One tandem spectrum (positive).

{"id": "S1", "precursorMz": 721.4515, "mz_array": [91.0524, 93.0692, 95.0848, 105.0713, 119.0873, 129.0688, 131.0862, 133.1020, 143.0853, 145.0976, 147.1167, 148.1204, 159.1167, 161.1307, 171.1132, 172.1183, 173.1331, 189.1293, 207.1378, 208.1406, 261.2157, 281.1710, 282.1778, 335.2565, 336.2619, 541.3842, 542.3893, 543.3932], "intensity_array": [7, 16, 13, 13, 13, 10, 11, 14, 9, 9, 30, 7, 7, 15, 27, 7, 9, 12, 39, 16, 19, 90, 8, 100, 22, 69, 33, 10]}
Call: Precursor loses C6H12O6 to 541.3842. By mass alone: 173.1331 C13H17+, 171.1132 C8H15N2O2+, 159.1167 C12H15+, 147.1167 C11H15+, 145.0976 C6H13N2O2+, 143.0853 C11H11+, 133.1020 C10H13+, 131.0862 C10H11+, 95.0848 C7H11+, 93.0692 C7H9+. No formula scored well. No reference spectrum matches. Observed at 10.6 min.

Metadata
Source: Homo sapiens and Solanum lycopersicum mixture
MS platform: maXis
Study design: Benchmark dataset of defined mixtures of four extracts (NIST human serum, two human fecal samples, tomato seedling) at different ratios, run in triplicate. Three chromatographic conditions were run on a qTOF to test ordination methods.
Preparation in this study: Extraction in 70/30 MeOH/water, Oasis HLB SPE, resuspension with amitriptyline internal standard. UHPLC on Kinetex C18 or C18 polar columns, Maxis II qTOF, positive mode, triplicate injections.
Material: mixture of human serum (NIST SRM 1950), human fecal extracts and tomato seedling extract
Extract: 70/30 methanol/water, SPE Oasis HLB
Serum percent: 20
Study: Gradient benchmark dataset for ordination methods (q-TOF data only)
